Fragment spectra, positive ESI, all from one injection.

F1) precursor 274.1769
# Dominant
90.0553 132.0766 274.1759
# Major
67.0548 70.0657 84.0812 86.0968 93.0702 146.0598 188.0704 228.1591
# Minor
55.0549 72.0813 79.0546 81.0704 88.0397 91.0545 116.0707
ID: By mass alone: 116.0707 C5H10NO2+, 93.0702 C7H9+, 91.0545 C7H7+, 90.0553 C3H8NO2+, 88.0397 C3H6NO2+, 86.0968 C5H12N+, 84.0812 C5H10N+, 81.0704 C6H9+, 79.0546 C6H7+, 72.0813 C4H10N+, 70.0657 C4H8N+, 67.0548 C5H7+, 55.0549 C4H7+. Commonly read as 86.0968 (leucine or isoleucine immonium), 84.0812 (lysine or pipecolate immonium), 70.0657 (proline immonium), though other structures fit. No confident formula. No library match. Elutes at 136 s.

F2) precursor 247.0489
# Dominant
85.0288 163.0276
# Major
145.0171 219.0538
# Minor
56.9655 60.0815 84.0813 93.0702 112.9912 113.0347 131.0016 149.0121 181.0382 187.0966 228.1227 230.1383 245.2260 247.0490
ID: Neutral losses: CO to 219.0538. By mass alone: 113.0347 C4H5N2O2+, 93.0702 C7H9+, 85.0288 C4H5O2+, 84.0813 C5H10N+, 60.0815 C3H10N+. Commonly read as 85.0288 (the acylcarnitine marker), though other structures fit. No confident formula. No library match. Elutes at 114 s.

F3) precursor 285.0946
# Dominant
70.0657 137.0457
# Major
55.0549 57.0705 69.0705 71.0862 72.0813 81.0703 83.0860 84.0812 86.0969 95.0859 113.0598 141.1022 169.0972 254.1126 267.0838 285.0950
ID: By mass alone: 113.0598 C6H9O2+, 95.0859 C7H11+, 84.0812 C5H10N+, 83.0860 C6H11+, 81.0703 C6H9+, 72.0813 C4H10N+, 71.0862 C5H11+, 70.0657 C4H8N+, 69.0705 C5H9+, 57.0705 C4H9+, 55.0549 C4H7+. Commonly read as 84.0812 (lysine or pipecolate immonium), 70.0657 (proline immonium), though other structures fit. No confident formula. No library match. Elutes at 51 s.

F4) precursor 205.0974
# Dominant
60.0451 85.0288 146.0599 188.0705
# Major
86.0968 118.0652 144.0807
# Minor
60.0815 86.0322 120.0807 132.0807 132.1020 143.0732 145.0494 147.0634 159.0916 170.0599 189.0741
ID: Likely Tryptophan, NC(Cc1c[nH]c2ccccc12)C(=O)O (C11H12N2O2, [M+H]+). Elutes at 36 s.
Chance of each structure for C11H12N2O2 [M+H]+: 80% Tryptophan, NC(Cc1c[nH]c2ccccc12)C(=O)O; 20% not listed
Assigned peaks: 188.0705 C11H10NO2+ (loss of NH3); 170.0599 C11H8NO+ (loss of H2O + NH3); 159.0916 C10H11N2+ tryptophan immonium; 146.0599 C9H8NO+ (loss of C2H5NO); 144.0807 C10H10N+ (loss of CH3NO2); 132.0807 C9H10N+ (piece *Cc1c[nH]c2ccccc12); 120.0807 C8H10N+ (loss of C3H3NO2); 118.0652 C8H8N+ (piece *c1c[nH]c2ccccc12); 85.0288 C4H5O2+ (loss of C7H8N2); 60.0451 C2H6NO+ (loss of C9H7NO)

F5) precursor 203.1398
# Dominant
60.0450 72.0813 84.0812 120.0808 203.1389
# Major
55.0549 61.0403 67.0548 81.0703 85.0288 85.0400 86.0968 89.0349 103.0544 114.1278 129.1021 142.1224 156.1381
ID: By mass alone: 114.1278 C7H16N+, 86.0968 C5H12N+, 85.0400 C3H5N2O+, 85.0288 C4H5O2+, 84.0812 C5H10N+, 81.0703 C6H9+, 72.0813 C4H10N+, 67.0548 C5H7+, 60.0450 C2H6NO+, 55.0549 C4H7+. Commonly read as 86.0968 (leucine or isoleucine immonium), 84.0812 (lysine or pipecolate immonium), though other structures fit. No confident formula. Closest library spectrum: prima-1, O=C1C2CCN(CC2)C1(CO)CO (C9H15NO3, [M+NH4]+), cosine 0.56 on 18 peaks; too weak to name it. Elutes at 136 s.

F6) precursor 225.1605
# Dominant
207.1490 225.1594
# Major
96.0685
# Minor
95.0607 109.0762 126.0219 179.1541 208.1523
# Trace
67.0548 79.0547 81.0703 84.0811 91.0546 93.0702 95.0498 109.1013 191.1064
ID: C12H21N2O2+; most likely C12H20N2O2 as [M+H]+. No structure assigned. Elutes at 135 s.
Assigned peaks: 225.1594 precursor; 207.1490 C12H19N2O+ (loss of H2O); 179.1541 C11H19N2+ (loss of CH2O2); 109.1013 C8H13+ (loss of C4H8N2O2); 109.0762 C6H9N2+ (loss of C6H12O2); 95.0607 C5H7N2+ (loss of C7H14O2); 81.0703 C6H9+ (loss of C6H12N2O2); 79.0547 C6H7+ (loss of C6H14N2O2); 67.0548 C5H7+ (loss of C7H14N2O2)

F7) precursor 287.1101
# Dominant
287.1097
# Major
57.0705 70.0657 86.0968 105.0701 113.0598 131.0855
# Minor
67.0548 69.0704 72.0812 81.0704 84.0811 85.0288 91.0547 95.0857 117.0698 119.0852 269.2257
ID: By mass alone: 131.0855 C10H11+, 119.0852 C9H11+, 117.0698 C9H9+, 113.0598 C6H9O2+, 105.0701 C8H9+, 95.0857 C7H11+, 91.0547 C7H7+, 86.0968 C5H12N+, 85.0288 C4H5O2+, 84.0811 C5H10N+, 81.0704 C6H9+, 72.0812 C4H10N+, 70.0657 C4H8N+, 69.0704 C5H9+, 67.0548 C5H7+, 57.0705 C4H9+. Commonly read as 91.0547 (benzyl or tropylium), 86.0968 (leucine or isoleucine immonium), 84.0811 (lysine or pipecolate immonium), though other structures fit. No confident formula. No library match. Elutes at 98 s.

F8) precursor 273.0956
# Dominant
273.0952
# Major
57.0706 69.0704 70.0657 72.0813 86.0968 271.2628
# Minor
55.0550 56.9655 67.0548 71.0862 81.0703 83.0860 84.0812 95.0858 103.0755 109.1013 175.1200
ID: Tentative composition C11H14N4NaO3+. Another ion of the same compound would help confirm this. Elutes at 83 s.
Assigned peaks: 273.0952 precursor; 109.1013 C8H13+ (loss of C3HN4NaO3); 103.0755 C5H11O2+ (loss of C6H3N4NaO); 95.0858 C7H11+ (loss of C4H3N4NaO3); 86.0968 C5H12N+ (loss of C6H2N3NaO3); 84.0812 C5H10N+ (loss of C6H4N3NaO3); 83.0860 C6H11+ (loss of C5H3N4NaO3); 81.0703 C6H9+ (loss of C5H5N4NaO3); 72.0813 C4H10N+; 71.0862 C5H11+; 70.0657 C4H8N+; 69.0704 C5H9+; 67.0548 C5H7+; 57.0706 C4H9+; 55.0550 C4H7+

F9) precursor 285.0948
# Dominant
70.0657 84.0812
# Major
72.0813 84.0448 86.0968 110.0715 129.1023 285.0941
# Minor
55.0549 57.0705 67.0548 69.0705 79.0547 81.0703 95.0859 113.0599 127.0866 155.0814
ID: By mass alone: 113.0599 C6H9O2+, 110.0715 C5H8N3+, 95.0859 C7H11+, 84.0812 C5H10N+, 84.0448 C4H6NO+, 81.0703 C6H9+, 79.0547 C6H7+, 72.0813 C4H10N+, 70.0657 C4H8N+, 69.0705 C5H9+, 67.0548 C5H7+, 57.0705 C4H9+, 55.0549 C4H7+. Commonly read as 110.0715 (histidine immonium), 84.0812 (lysine or pipecolate immonium), 84.0448 (glutamate or glutamine fragment), though other structures fit. No confident formula. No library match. Elutes at 124 s.

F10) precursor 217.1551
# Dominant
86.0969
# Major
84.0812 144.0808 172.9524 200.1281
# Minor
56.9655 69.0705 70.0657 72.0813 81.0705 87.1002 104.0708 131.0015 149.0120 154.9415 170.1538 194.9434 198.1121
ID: C10H21N2O3+; most likely C10H20N2O3 as [M+H]+. No structure assigned. A better scan would help confirm this. Elutes at 126 s.
Assigned peaks: 200.1281 C10H18NO3+ (loss of NH3); 104.0708 C4H10NO2+ (loss of C6H11NO); 86.0969 C5H12N+ (loss of C5H9NO3); 84.0812 C5H10N+ (loss of C5H11NO3); 81.0705 C6H9+ (loss of C4H12N2O3); 72.0813 C4H10N+ (loss of C6H11NO3); 70.0657 C4H8N+ (loss of C6H13NO3); 69.0705 C5H9+ (loss of C5H12N2O3)

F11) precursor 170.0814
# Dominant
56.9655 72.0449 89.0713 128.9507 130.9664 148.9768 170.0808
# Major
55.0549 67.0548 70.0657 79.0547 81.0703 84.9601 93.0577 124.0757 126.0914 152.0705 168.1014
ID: Tentative composition C8H12NO3+. A better scan would help confirm this. Elutes at 94 s.
Assigned peaks: 170.0808 precursor; 152.0705 C8H10NO2+ (loss of H2O); 126.0914 C7H12NO+ (loss of CO2); 124.0757 C7H10NO+ (loss of CH2O2); 93.0577 C6H7N+•; 81.0703 C6H9+ (loss of C2H3NO3); 79.0547 C6H7+ (loss of C2H5NO3); 72.0449 C3H6NO+ (loss of C5H6O2); 70.0657 C4H8N+ (loss of C4H4O3); 67.0548 C5H7+ (loss of C3H5NO3); 55.0549 C4H7+ (loss of C4H5NO3)

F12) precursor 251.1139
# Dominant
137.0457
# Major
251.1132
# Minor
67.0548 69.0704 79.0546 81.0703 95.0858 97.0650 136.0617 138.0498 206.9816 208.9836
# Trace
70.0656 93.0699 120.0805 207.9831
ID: C11H15N4O3+; most likely C11H14N4O3 as [M+H]+. No structure assigned. Elutes at 106 s.
Assigned peaks: 251.1132 precursor; 137.0457 C5H5N4O+ (loss of C6H10O2); 97.0650 C6H9O+ (loss of C5H6N4O2); 95.0858 C7H11+ (loss of C4H4N4O3); 81.0703 C6H9+ (loss of C5H6N4O3); 79.0546 C6H7+ (loss of C5H8N4O3); 69.0704 C5H9+ (loss of C6H6N4O3); 67.0548 C5H7+ (loss of C6H8N4O3)

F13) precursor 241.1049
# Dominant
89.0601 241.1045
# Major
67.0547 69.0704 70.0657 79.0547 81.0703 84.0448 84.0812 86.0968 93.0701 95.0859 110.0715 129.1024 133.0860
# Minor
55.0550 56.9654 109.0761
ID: By mass alone: 129.1024 C6H13N2O+, 110.0715 C5H8N3+, 109.0761 C6H9N2+, 95.0859 C7H11+, 89.0601 C4H9O2+, 86.0968 C5H12N+, 84.0812 C5H10N+, 84.0448 C4H6NO+, 81.0703 C6H9+, 79.0547 C6H7+, 70.0657 C4H8N+, 69.0704 C5H9+, 67.0547 C5H7+, 55.0550 C4H7+. Commonly read as 110.0715 (histidine immonium), 89.0601 (polyethylene glycol unit), 86.0968 (leucine or isoleucine immonium), though other structures fit. Candidate ion formulas, none certain: C8H13N6O3+ 0.34. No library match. Elutes at 123 s.

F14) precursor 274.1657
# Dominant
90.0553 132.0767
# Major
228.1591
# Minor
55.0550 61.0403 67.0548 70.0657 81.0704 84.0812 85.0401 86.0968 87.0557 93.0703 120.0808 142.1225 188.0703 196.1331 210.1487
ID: By mass alone: 93.0703 C7H9+, 90.0553 C3H8NO2+, 87.0557 C3H7N2O+, 86.0968 C5H12N+, 85.0401 C3H5N2O+, 84.0812 C5H10N+, 81.0704 C6H9+, 70.0657 C4H8N+, 67.0548 C5H7+, 55.0550 C4H7+. No confident formula. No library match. Elutes at 135 s.

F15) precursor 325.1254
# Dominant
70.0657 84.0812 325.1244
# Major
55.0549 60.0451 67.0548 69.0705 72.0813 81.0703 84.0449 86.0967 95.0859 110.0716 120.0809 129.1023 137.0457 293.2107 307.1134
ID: Candidate ion formulas, none certain: C12H17N6O5+ 0.59. Top candidate: [M+H]+ of C12H16N6O5. If C12H17N6O5+: main product ions: 129.1023 C6H13N2O+, 120.0809 C8H10N+, 110.0716 C5H8N3+, 95.0859 C7H11+, 86.0967 C5H12N+, 84.0812 C5H10N+, 84.0449 C4H6NO+, 81.0703 C6H9+, 72.0813 C4H10N+, 70.0657 C4H8N+, 69.0705 C5H9+, 67.0548 C5H7+, 60.0451 C2H6NO+, 55.0549 C4H7+. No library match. Elutes at 119 s.

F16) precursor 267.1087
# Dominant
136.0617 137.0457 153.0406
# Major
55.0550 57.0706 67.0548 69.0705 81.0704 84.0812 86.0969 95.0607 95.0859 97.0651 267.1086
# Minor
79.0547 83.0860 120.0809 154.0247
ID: C11H15N4O4+; most likely C11H14N4O4 as [M+H]+. No structure assigned. Elutes at 50 s.
Assigned peaks: 267.1086 precursor; 154.0247 C5H4N3O3+ (loss of C6H11NO); 153.0406 C5H5N4O2+ (loss of C6H10O2); 137.0457 C5H5N4O+ (loss of C6H10O3); 136.0617 C4H10NO4+ (loss of C7H5N3); 120.0809 C8H10N+ (loss of C3H5N3O4); 97.0651 C6H9O+ (loss of C5H6N4O3); 95.0859 C7H11+ (loss of C4H4N4O4); 95.0607 C5H7N2+ (loss of C6H8N2O4); 86.0969 C5H12N+ (loss of C6H3N3O4); 84.0812 C5H10N+ (loss of C6H5N3O4); 83.0860 C6H11+ (loss of C5H4N4O4); 81.0704 C6H9+ (loss of C5H6N4O4); 79.0547 C6H7+ (loss of C5H8N4O4); 69.0705 C5H9+ (loss of C6H6N4O4); 67.0548 C5H7+; 57.0706 C4H9+; 55.0550 C4H7+

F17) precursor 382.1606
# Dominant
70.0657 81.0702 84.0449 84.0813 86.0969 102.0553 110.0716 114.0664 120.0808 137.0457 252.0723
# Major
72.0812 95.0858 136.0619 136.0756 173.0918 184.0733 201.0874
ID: By mass alone: 173.0918 C7H13N2O3+, 120.0808 C8H10N+, 114.0664 C4H8N3O+, 110.0716 C5H8N3+, 102.0553 C4H8NO2+, 95.0858 C7H11+, 86.0969 C5H12N+, 84.0813 C5H10N+, 84.0449 C4H6NO+, 81.0702 C6H9+, 72.0812 C4H10N+, 70.0657 C4H8N+. Commonly read as 120.0808 (phenylalanine immonium), 110.0716 (histidine immonium), 84.0813 (lysine or pipecolate immonium), though other structures fit. No confident formula. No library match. Elutes at 49 s.

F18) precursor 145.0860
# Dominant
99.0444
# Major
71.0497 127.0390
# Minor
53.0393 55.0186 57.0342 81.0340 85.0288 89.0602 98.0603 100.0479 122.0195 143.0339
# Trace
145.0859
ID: C7H13O3+; most likely C7H12O3 as [M+H]+. No structure assigned. Elutes at 114 s.
Assigned peaks: 145.0859 precursor; 99.0444 C5H7O2+ (loss of C2H6O); 89.0602 C4H9O2+ (loss of C3H4O); 85.0288 C4H5O2+ (loss of C3H8O); 81.0340 C5H5O+ (loss of C2H8O2); 71.0497 C4H7O+ (loss of C3H6O2); 57.0342 C3H5O+ (loss of C4H8O2); 55.0186 C3H3O+ (loss of C4H10O2); 53.0393 C4H5+ (loss of C3H8O3)

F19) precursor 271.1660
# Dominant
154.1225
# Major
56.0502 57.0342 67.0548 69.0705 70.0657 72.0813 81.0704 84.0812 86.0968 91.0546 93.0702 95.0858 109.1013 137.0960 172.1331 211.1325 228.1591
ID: By mass alone: 109.1013 C8H13+, 95.0858 C7H11+, 93.0702 C7H9+, 91.0546 C7H7+, 86.0968 C5H12N+, 84.0812 C5H10N+, 81.0704 C6H9+, 72.0813 C4H10N+, 70.0657 C4H8N+, 69.0705 C5H9+, 67.0548 C5H7+, 57.0342 C3H5O+, 56.0502 C3H6N+. Commonly read as 91.0546 (benzyl or tropylium), 86.0968 (leucine or isoleucine immonium), 84.0812 (lysine or pipecolate immonium), though other structures fit. Candidate ion formulas, none certain: C13H23N2O4+ 0.15. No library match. Elutes at 136 s.

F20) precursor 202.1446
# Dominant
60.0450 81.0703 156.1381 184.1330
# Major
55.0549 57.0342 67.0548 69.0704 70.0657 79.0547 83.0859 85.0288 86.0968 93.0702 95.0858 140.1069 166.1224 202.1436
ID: Tentative composition C10H20NO3+. Another ion of the same compound would help confirm this. Elutes at 130 s.
Assigned peaks: 202.1436 precursor; 184.1330 C10H18NO2+ (loss of H2O); 166.1224 C10H16NO+ (loss of 2 H2O); 156.1381 C9H18NO+ (loss of CH2O2); 140.1069 C8H14NO+ (loss of C2H6O2); 95.0858 C7H11+ (loss of C3H9NO3); 93.0702 C7H9+ (loss of C3H11NO3); 86.0968 C5H12N+ (loss of C5H8O3); 85.0288 C4H5O2+ (loss of C6H15NO); 83.0859 C6H11+ (loss of C4H9NO3); 81.0703 C6H9+ (loss of C4H11NO3); 79.0547 C6H7+ (loss of C4H13NO3); 70.0657 C4H8N+ (loss of C6H12O3); 69.0704 C5H9+ (loss of C5H11NO3); 67.0548 C5H7+ (loss of C5H13NO3); 60.0450 C2H6NO+ (loss of C8H14O2); 57.0342 C3H5O+ (loss of C7H15NO2); 55.0549 C4H7+ (loss of C6H13NO3)

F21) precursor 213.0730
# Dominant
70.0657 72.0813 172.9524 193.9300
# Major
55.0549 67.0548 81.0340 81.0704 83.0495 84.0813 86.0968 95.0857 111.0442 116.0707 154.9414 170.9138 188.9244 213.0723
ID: By mass alone: 83.0495 C5H7O+, 81.0704 C6H9+, 67.0548 C5H7+, 55.0549 C4H7+. No confident formula. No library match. Elutes at 40 s.

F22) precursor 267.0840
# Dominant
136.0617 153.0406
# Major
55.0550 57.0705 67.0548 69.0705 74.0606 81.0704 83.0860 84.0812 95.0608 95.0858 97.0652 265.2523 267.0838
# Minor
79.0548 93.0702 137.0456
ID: By mass alone: 97.0652 C6H9O+, 95.0858 C7H11+, 95.0608 C5H7N2+, 93.0702 C7H9+, 84.0812 C5H10N+, 83.0860 C6H11+, 81.0704 C6H9+, 79.0548 C6H7+, 74.0606 C3H8NO+, 69.0705 C5H9+, 67.0548 C5H7+, 57.0705 C4H9+, 55.0550 C4H7+. Commonly read as 84.0812 (lysine or pipecolate immonium), though other structures fit. No confident formula. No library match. Elutes at 88 s.

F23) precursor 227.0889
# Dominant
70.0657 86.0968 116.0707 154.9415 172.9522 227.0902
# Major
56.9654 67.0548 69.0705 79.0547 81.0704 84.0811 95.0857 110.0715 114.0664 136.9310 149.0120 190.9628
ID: By mass alone: 116.0707 C5H10NO2+, 114.0664 C4H8N3O+, 110.0715 C5H8N3+, 95.0857 C7H11+, 84.0811 C5H10N+, 81.0704 C6H9+, 70.0657 C4H8N+, 69.0705 C5H9+, 67.0548 C5H7+. Commonly read as 110.0715 (histidine immonium), 84.0811 (lysine or pipecolate immonium), 70.0657 (proline immonium), though other structures fit. No confident formula. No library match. Elutes at 65 s.

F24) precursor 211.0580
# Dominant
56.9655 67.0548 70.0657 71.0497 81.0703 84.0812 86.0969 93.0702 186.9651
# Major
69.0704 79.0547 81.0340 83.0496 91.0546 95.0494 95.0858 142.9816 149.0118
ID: By mass alone: 95.0494 C6H7O+, 83.0496 C5H7O+, 81.0703 C6H9+, 81.0340 C5H5O+, 79.0547 C6H7+, 71.0497 C4H7O+, 69.0704 C5H9+, 67.0548 C5H7+. No confident formula. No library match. Elutes at 123 s.

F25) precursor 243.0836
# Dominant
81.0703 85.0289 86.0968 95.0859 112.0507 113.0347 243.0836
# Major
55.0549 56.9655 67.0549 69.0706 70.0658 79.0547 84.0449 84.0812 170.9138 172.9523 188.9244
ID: By mass alone: 113.0347 C4H5N2O2+, 112.0507 C4H6N3O+, 85.0289 C4H5O2+, 81.0703 C6H9+, 79.0547 C6H7+, 69.0706 C5H9+, 67.0549 C5H7+, 55.0549 C4H7+. Candidate ion formulas, none certain: C7H11N6O4+ 0.12. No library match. Elutes at 76 s.

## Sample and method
Source: Mus musculus
MS platform: Q Exactive Plus
Study design: Mice infected with Trypanosoma cruzi were treated with carnitine, benznidazole or vehicle, and compared with uninfected mice. Liver and oesophagus metabolomes were profiled at day 17 after infection to test how carnitine supplementation alters infection-induced metabolic changes.
Sample metadata: strain: C3H/HeJ; treatment: uninfected, no treatment; health: healthy; material: oesophagus; method: C8 column, positive mode, Q Exactive Plus; time: 17 days after infection
Title: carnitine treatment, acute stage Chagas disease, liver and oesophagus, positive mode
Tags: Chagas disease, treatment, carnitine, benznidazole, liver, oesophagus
